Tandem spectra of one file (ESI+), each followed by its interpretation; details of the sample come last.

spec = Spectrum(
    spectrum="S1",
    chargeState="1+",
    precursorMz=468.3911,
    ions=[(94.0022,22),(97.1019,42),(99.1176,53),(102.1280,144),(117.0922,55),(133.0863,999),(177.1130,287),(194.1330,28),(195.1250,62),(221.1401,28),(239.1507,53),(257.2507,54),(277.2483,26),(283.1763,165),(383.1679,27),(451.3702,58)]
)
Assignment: Tentatively Hexaethylene glycol monododecyl ether, CCCCCCCCCCCCOCCOCCOCCOCCOCCOCCO or a related isomer (C24H50O7, [M+NH4]+). Retention 322 s.
Fragment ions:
  97.1019 C7H13+
  99.1176 C7H15+
  117.0922 C6H13O2+
  239.1507 C10H23O6+
  283.1763 C12H27O7+
Structure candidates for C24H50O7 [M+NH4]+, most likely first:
  0.33 Hexaethylene glycol monododecyl ether, CCCCCCCCCCCCOCCOCCOCCOCCOCCOCCO
  0.67 none of these

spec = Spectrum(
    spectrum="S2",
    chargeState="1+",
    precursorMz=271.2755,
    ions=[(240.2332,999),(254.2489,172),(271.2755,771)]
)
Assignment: Tentatively N-[3-(methylamino)propyl]dodecanamide, CCCCCCCCCCCC(=O)NCCCNC or a related isomer (C16H34N2O, [M+H]+). Retention 340 s.
Fragment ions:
  240.2332 C15H30NO+
  254.2489 C16H32NO+
  271.2755 C16H35N2O+ (precursor)
Structure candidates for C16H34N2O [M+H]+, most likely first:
  0.67 N-[3-(methylamino)propyl]dodecanamide, CCCCCCCCCCCC(=O)NCCCNC
  0.33 none of these

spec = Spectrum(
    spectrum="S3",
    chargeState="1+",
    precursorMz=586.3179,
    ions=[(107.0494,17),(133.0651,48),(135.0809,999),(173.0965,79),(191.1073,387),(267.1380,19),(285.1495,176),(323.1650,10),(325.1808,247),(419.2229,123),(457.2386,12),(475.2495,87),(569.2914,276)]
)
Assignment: Tentatively CC(C)(c1ccc(O)cc1)c1ccc(OCC(O)COc2ccc(C(C)(C)c3ccc(OCC4CO4)cc3)cc2)cc1 or a related isomer (C36H40O6, [M+NH4]+). Retention 311 s.
Fragment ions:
  133.0651 C9H9O+
  135.0809 C9H11O+
  173.0965 C12H13O+
  191.1073 C12H15O2+
  285.1495 C18H21O3+
  325.1808 C21H25O3+
  419.2229 C27H31O4+
  475.2495 C30H35O5+
  569.2914 C36H41O6+
Structure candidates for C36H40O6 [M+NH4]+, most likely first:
  0.39 CC(C)(c1ccc(O)cc1)c1ccc(OCC(O)COc2ccc(C(C)(C)c3ccc(OCC4CO4)cc3)cc2)cc1
  0.32 CC1(C)c2ccc(cc2)OCC(O)COc2ccc(cc2)C(C)(C)c2ccc(cc2)OCC(O)COc2ccc1cc2
  0.29 none of these

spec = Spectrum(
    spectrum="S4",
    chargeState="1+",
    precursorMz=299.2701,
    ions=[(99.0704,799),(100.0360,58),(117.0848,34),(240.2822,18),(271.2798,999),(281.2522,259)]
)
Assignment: The ion is C17H35N2O2+. This scan alone may not settle the call. Much of the strong signal is not assigned to this ion. Retention 347 s.

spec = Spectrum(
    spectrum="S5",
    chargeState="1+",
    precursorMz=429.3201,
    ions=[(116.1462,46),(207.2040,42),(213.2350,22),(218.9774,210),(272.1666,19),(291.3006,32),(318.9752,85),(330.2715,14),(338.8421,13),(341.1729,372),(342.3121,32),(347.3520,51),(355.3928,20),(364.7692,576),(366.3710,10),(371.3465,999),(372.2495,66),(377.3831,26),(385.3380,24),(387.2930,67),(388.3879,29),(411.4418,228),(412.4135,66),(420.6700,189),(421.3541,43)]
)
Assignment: Tentative composition C22H46NaO6+. This ion alone may not settle the call. Much of the strong signal is not assigned to this ion. Retention 334 s.

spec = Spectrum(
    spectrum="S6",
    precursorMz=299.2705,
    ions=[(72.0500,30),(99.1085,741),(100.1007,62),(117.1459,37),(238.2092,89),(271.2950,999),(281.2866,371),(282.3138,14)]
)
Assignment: Tentative composition C17H35N2O2+. This scan alone may not settle the call. Much of the strong signal is not assigned to this ion. Retention 338 s.

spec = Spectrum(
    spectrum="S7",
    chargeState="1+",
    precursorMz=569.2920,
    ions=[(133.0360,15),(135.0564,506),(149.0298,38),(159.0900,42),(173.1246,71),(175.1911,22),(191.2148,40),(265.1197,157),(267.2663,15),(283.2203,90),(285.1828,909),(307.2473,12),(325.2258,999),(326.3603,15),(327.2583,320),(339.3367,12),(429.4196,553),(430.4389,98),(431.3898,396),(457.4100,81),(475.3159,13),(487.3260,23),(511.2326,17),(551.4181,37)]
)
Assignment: Tentative composition C36H41O6+. This scan alone may not settle the call. Much of the strong signal is not assigned to this ion. Retention 317 s.

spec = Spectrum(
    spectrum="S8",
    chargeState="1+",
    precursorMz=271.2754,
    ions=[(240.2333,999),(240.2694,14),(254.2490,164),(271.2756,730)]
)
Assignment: Tentatively N-[3-(methylamino)propyl]dodecanamide, CCCCCCCCCCCC(=O)NCCCNC or a related isomer (C16H34N2O, [M+H]+). Retention 349 s.
Fragment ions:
  240.2333 C15H30NO+
  254.2490 C16H32NO+
  271.2756 C16H35N2O+ (precursor)
Structure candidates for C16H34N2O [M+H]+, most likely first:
  0.67 N-[3-(methylamino)propyl]dodecanamide, CCCCCCCCCCCC(=O)NCCCNC
  0.33 none of these

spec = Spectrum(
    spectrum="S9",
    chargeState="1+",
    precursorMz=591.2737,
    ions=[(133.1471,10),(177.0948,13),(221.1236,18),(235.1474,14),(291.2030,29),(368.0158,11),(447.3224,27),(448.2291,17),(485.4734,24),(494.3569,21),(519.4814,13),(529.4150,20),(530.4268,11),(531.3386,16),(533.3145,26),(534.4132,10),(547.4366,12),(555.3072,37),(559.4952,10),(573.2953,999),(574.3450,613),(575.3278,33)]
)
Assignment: Tentative composition C36H40NaO6+. This ion alone may not settle the call. Much of the strong signal is not assigned to this ion. Retention 317 s.

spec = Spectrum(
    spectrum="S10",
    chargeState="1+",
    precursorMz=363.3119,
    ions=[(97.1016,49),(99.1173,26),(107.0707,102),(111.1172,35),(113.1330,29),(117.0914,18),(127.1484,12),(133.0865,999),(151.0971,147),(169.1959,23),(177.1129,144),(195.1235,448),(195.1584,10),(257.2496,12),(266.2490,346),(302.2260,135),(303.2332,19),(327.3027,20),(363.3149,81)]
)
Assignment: Likely formula C20H42O5 ([M+H]+, ion C20H43O5+). Retention 330 s.
Fragment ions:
  97.1016 C7H13+
  107.0707 C4H11O3+
  151.0971 C6H15O4+
  195.1235 C8H19O5+
  363.3149 C20H43O5+ (precursor)
Structure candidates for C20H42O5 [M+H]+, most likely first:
  0.30 3,6,9,12-Tetraoxatetracosan-1-ol, CCCCCCCCCCCCOCCOCCOCCOCCO
  0.04 2-[2-[2-[2-(10-methylundecoxy)ethoxy]ethoxy]ethoxy]ethanol, CC(C)CCCCCCCCCOCCOCCOCCOCCO
  0.66 none of these

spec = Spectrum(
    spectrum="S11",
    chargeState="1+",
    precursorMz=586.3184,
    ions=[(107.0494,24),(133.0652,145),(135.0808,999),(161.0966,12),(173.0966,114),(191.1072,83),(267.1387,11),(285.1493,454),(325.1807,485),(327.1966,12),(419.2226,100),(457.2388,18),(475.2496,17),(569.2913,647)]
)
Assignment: Tentatively CC(C)(c1ccc(O)cc1)c1ccc(OCC(O)COc2ccc(C(C)(C)c3ccc(OCC4CO4)cc3)cc2)cc1 or a related isomer (C36H40O6, [M+NH4]+). Retention 320 s.
Fragment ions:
  133.0652 C9H9O+
  135.0808 C9H11O+
  173.0966 C12H13O+
  191.1072 C12H15O2+
  285.1493 C18H21O3+
  325.1807 C21H25O3+
  419.2226 C27H31O4+
  569.2913 C36H41O6+
Structure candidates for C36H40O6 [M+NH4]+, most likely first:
  0.39 CC(C)(c1ccc(O)cc1)c1ccc(OCC(O)COc2ccc(C(C)(C)c3ccc(OCC4CO4)cc3)cc2)cc1
  0.32 CC1(C)c2ccc(cc2)OCC(O)COc2ccc(cc2)C(C)(C)c2ccc(cc2)OCC(O)COc2ccc1cc2
  0.29 none of these

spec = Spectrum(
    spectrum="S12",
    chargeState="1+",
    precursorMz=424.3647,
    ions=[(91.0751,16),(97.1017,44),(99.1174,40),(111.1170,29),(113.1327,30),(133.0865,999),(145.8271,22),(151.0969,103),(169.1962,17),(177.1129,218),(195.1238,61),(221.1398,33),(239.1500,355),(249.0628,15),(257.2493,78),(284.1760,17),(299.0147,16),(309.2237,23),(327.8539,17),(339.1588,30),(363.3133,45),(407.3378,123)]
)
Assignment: [M+NH4]+ of C22H46O6; probably Laureth-5, CCCCCCCCCCCCOCCOCCOCCOCCOCCO or a near isomer. Likely class: Organooxygen compounds. Retention 332 s.
Fragment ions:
  97.1017 C7H13+
  99.1174 C7H15+
  151.0969 C6H15O4+
  195.1238 C8H19O5+
  239.1500 C10H23O6+
  407.3378 C22H47O6+
Structure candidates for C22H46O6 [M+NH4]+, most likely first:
  0.76 Laureth-5, CCCCCCCCCCCCOCCOCCOCCOCCOCCO
  0.24 none of these

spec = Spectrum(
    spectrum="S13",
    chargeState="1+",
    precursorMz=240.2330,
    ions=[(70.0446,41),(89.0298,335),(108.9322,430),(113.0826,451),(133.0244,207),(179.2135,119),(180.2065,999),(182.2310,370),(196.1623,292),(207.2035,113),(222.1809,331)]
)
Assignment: Tentative composition C15H30NO+. This scan alone may not settle the call. Much of the strong signal is not assigned to this ion. Retention 326 s.

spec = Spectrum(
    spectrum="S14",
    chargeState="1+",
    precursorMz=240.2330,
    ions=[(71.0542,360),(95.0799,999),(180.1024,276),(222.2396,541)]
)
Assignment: Tentative composition C15H30NO+. Much of the strong signal is not assigned to this ion. Retention 353 s.

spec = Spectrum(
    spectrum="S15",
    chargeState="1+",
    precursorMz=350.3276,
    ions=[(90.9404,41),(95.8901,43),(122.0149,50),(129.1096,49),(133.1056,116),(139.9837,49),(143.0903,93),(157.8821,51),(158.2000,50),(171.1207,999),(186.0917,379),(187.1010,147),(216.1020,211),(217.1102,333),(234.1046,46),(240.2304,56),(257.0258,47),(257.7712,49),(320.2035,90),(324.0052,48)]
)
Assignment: Tentative composition C19H44NO4+. The call may need more than this one scan. Much of the strong signal is not assigned to this ion. Retention 351 s.

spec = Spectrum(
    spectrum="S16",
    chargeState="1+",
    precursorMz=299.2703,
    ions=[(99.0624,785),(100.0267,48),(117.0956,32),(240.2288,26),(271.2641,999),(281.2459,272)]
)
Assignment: The ion is C17H35N2O2+. This scan alone may not settle the call. Much of the strong signal is not assigned to this ion. Retention 356 s.

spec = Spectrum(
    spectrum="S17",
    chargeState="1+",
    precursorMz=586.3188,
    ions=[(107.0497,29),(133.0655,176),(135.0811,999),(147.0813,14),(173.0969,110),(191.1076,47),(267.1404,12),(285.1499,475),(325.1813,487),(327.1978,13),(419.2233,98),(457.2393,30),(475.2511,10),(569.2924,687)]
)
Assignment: Tentatively CC(C)(c1ccc(O)cc1)c1ccc(OCC(O)COc2ccc(C(C)(C)c3ccc(OCC4CO4)cc3)cc2)cc1 or a related isomer (C36H40O6, [M+NH4]+). Retention 330 s.
Fragment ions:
  133.0655 C9H9O+
  135.0811 C9H11O+
  173.0969 C12H13O+
  191.1076 C12H15O2+
  285.1499 C18H21O3+
  325.1813 C21H25O3+
  419.2233 C27H31O4+
  569.2924 C36H41O6+
Structure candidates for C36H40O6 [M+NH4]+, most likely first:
  0.39 CC(C)(c1ccc(O)cc1)c1ccc(OCC(O)COc2ccc(C(C)(C)c3ccc(OCC4CO4)cc3)cc2)cc1
  0.32 CC1(C)c2ccc(cc2)OCC(O)COc2ccc(cc2)C(C)(C)c2ccc(cc2)OCC(O)COc2ccc1cc2
  0.29 none of these

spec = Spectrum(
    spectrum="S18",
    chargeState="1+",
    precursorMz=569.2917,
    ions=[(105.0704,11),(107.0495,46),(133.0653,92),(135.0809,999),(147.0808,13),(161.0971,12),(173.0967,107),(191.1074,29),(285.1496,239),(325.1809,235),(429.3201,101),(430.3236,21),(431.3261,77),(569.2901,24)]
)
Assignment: Tentatively CC(C)(c1ccc(O)cc1)c1ccc(OCC(O)COc2ccc(C(C)(C)c3ccc(OCC4CO4)cc3)cc2)cc1 or a related isomer (C36H40O6, [M+H]+). Retention 325 s.
Fragment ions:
  107.0495 C7H7O+
  133.0653 C9H9O+
  135.0809 C9H11O+
  173.0967 C12H13O+
  285.1496 C18H21O3+
  325.1809 C21H25O3+
  569.2901 C36H41O6+ (precursor)
Structure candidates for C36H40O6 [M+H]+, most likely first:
  0.30 CC1(C)c2ccc(cc2)OCC(O)COc2ccc(cc2)C(C)(C)c2ccc(cc2)OCC(O)COc2ccc1cc2
  0.25 CC(C)(c1ccc(O)cc1)c1ccc(OCC(O)COc2ccc(C(C)(C)c3ccc(OCC4CO4)cc3)cc2)cc1
  0.45 none of these

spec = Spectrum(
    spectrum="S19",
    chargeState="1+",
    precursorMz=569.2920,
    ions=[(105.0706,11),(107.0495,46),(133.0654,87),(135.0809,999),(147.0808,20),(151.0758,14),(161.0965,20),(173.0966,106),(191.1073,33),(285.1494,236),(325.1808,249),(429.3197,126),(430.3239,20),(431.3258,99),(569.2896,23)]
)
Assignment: Tentatively CC(C)(c1ccc(O)cc1)c1ccc(OCC(O)COc2ccc(C(C)(C)c3ccc(OCC4CO4)cc3)cc2)cc1 or a related isomer (C36H40O6, [M+H]+). Retention 317 s.
Fragment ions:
  107.0495 C7H7O+
  133.0654 C9H9O+
  135.0809 C9H11O+
  173.0966 C12H13O+
  285.1494 C18H21O3+
  325.1808 C21H25O3+
  569.2896 C36H41O6+ (precursor)
Structure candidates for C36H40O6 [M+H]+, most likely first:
  0.30 CC1(C)c2ccc(cc2)OCC(O)COc2ccc(cc2)C(C)(C)c2ccc(cc2)OCC(O)COc2ccc1cc2
  0.25 CC(C)(c1ccc(O)cc1)c1ccc(OCC(O)COc2ccc(C(C)(C)c3ccc(OCC4CO4)cc3)cc2)cc1
  0.45 none of these

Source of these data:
Source: Homo sapiens
Instrument: LTQ Orbitrap Velos
Study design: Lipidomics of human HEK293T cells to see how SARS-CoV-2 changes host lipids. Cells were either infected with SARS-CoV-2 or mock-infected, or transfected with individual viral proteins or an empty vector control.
Treatment: viral protein NSP5 C145A mutant plasmid
Time: 48 h
Material: cells
Strain: HEK293T
Data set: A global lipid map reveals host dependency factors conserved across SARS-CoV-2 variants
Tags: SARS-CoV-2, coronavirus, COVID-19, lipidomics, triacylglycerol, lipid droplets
